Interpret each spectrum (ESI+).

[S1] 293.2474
abundant [>25%]: 67.055 [C5H7+],81.070 [C6H9+],95.086 [C7H11+],109.101 [C8H13+],123.117 [C9H15+],293.248 [precursor]
less abundant [5-25%]: 55.055 [C4H7+],79.054 [C6H7+],93.070 [C7H9+],137.133 [C10H17+],243.211 [C18H27+ (CH6O2 lost)],261.221 [C18H29O+ (CH4O lost)]
low abundance [<5%]: 69.070 [C5H9+],91.054 [C7H7+],105.071 [C8H9+],121.101 [C9H13+],133.101 [C10H13+],151.149 [C11H19+],163.900,177.164 [C13H21+],179.142,187.148,205.159 [C14H21O+ (C5H12O lost)],209.154
Likely the lipid FA 18:3 methyl ester (C19H32O2, [M+H]+). Eluted at 20.9 min.

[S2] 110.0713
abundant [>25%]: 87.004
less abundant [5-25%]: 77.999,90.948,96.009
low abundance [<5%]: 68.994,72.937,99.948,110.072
The ion is C5H8N3+. This scan alone may not settle the call. Much of the strong signal is not assigned to this ion. Eluted at 21.0 min.

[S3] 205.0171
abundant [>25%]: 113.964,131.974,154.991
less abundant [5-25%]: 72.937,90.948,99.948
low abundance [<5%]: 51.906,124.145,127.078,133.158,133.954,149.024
Reads as inorganic or metal-containing ion. Eluted at 21.2 min.

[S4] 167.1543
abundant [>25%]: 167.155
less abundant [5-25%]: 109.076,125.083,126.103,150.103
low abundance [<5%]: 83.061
The ion is C10H19N2+. This scan alone may not settle the call. Eluted at 21.3 min.

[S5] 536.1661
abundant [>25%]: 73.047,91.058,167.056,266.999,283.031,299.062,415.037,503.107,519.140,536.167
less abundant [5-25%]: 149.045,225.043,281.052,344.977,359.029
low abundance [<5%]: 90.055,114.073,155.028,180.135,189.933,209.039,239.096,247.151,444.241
Mass differences fit NH3 to 519.140. Fragments with one fitting formula: 149.045 C5H9O5+. No formula scored well. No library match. Eluted at 21.1 min.

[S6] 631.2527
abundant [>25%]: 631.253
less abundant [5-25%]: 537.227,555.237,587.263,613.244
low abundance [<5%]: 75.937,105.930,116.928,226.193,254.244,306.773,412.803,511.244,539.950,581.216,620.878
Mass differences fit H2O to 613.244, CO2 to 587.263. Formula candidates: C28H43N2O12S+, score 0.22; C35H36N4NaO6+, score 0.12. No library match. Eluted at 20.1 min.

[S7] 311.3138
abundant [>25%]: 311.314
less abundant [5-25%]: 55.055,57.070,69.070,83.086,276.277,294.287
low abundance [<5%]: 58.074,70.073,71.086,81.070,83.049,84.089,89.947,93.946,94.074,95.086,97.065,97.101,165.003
Mass differences fit NH3 to 294.287, H2O + NH3 to 276.277. Fragments with one fitting formula: 97.101 C7H13+, 97.065 C6H9O+, 95.086 C7H11+, 83.086 C6H11+, 83.049 C5H7O+, 81.070 C6H9+, 71.086 C5H11+, 69.070 C5H9+, 57.070 C4H9+, 55.055 C4H7+. No formula scored well. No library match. Eluted at 21.2 min.

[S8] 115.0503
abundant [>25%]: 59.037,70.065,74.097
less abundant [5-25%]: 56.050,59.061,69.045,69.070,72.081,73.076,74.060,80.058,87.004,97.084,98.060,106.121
Ion formula probably C4H7N2O2+. Eluted at 20.7 min.

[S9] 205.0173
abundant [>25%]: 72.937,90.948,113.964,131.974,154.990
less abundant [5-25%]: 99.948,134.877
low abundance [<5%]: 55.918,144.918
Reads as inorganic or metal-containing ion. Eluted at 20.5 min.

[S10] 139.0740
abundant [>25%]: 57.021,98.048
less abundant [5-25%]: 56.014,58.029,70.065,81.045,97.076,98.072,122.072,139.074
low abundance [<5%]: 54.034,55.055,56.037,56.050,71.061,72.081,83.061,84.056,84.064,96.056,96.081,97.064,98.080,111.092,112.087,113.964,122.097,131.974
Fragments with one fitting formula: 122.072 C6H8N3+, 98.072 C4H8N3+, 97.076 C5H9N2+, 81.045 C4H5N2+, 70.065 C4H8N+. No formula scored well. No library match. Eluted at 20.2 min.

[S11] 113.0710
abundant [>25%]: 58.066 [C3H8N+ (C2HNO lost)],69.045 [C3H5N2+ (C2H4O lost)],70.065 [C4H8N+ (HNCO lost)],83.061 [C4H7N2+ (CH2O lost)],86.060 [C4H8NO+ (HCN lost)],96.081,113.071 [precursor]
less abundant [5-25%]: 54.034 [C3H4N+ (C2H5NO lost)],56.050 [C3H6N+ (C2H3NO lost)],60.045 [C2H6NO+ (C3H3N lost)],68.050 [C4H6N+ (CH3NO lost)],71.061 [C3H7N2+ (C2H2O lost)],71.069,72.044 [C3H6NO+ (C2H3N lost)],72.081,95.061 [C5H7N2+ (H2O lost)],96.044 [C5H6NO+ (NH3 lost)]
low abundance [<5%]: 53.039 [C4H5+ (CH4N2O lost)],59.061 [C2H7N2+ (C3H2O lost)],73.053,81.045 [C4H5N2+ (CH4O lost)],81.058,84.045,85.076 [C4H9N2+ (CO lost)],90.001,99.006,105.005
Likely formula C5H8N2O ([M+H]+, ion C5H9N2O+). Eluted at 20.7 min.

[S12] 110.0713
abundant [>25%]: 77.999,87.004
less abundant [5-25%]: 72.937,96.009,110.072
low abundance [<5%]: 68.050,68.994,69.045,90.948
The ion is C5H8N3+. This scan alone may not settle the call. Much of the strong signal is not assigned to this ion. Eluted at 20.0 min.

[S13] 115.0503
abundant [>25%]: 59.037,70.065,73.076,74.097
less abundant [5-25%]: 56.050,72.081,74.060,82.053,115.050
Ion formula probably C4H7N2O2+. Eluted at 20.3 min.

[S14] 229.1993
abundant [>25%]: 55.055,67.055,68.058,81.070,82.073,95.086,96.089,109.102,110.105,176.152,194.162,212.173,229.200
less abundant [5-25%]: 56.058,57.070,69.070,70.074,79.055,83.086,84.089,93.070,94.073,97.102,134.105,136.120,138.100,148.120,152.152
Mass differences fit NH3 to 212.173, H2O + NH3 to 194.162. Fragments with one fitting formula: 97.102 C7H13+, 83.086 C6H11+, 69.070 C5H9+, 57.070 C4H9+, 55.055 C4H7+. No formula scored well. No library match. Eluted at 20.5 min.

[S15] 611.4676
abundant [>25%]: 611.468 [precursor]
less abundant [5-25%]: 67.054 [C5H7+],79.054 [C6H7+],81.070 [C6H9+],91.054 [C7H7+],93.070 [C7H9+],105.070 [C8H9+],119.086 [C9H11+],259.205 [C18H27O+],333.241
low abundance [<5%]: 61.993,70.933,95.086 [C7H11+],131.085 [C10H11+],133.101 [C10H13+],172.074,191.165 [C10H23O3+],335.258,519.421 [C36H55O2+ (C3H8O3 lost)]
Likely formula C39H62O5 ([M+H]+, ion C39H63O5+). Eluted at 20.7 min.

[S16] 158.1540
abundant [>25%]: 102.091 [C5H12NO+ (C4H8 lost)],158.154 [precursor]
less abundant [5-25%]: 57.070 [C4H9+],87.056
low abundance [<5%]: 59.061,72.081 [C4H10N+ (C5H10O lost)],78.902,79.039,83.114,107.070,113.060,136.064
Likely formula C9H19NO ([M+H]+, ion C9H20NO+). Eluted at 21.4 min.

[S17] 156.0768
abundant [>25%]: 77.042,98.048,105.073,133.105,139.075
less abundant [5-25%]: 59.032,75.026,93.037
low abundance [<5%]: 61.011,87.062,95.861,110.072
Ion formula probably C6H10N3O2+. This scan alone may not settle the call. Much of the strong signal is not assigned to this ion. Eluted at 20.7 min.

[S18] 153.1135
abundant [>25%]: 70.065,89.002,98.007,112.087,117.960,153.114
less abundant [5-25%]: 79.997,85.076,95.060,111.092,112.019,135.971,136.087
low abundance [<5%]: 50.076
The ion is C7H13N4+. This scan alone may not settle the call. Eluted at 20.2 min.

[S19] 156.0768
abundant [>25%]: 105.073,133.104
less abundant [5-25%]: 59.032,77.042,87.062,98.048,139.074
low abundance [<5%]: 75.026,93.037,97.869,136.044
Ion formula probably C6H10N3O2+. This scan alone may not settle the call. Much of the strong signal is not assigned to this ion. Eluted at 20.3 min.

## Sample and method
Sample origin: Camellia sinensis
Mass spectrometer: Thermo Q-Exactive Focus
Study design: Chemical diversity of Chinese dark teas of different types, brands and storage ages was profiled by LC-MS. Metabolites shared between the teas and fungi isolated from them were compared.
Treatment: Lu-an lan tea
Factory: Guangdong Tea Imp.&Exp. Co. Ltd 1st Factory
Material: dark tea leaves
Time: 3 years storage
Title: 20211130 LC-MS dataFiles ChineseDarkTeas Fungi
Tags: Chinese dark teas, fungi
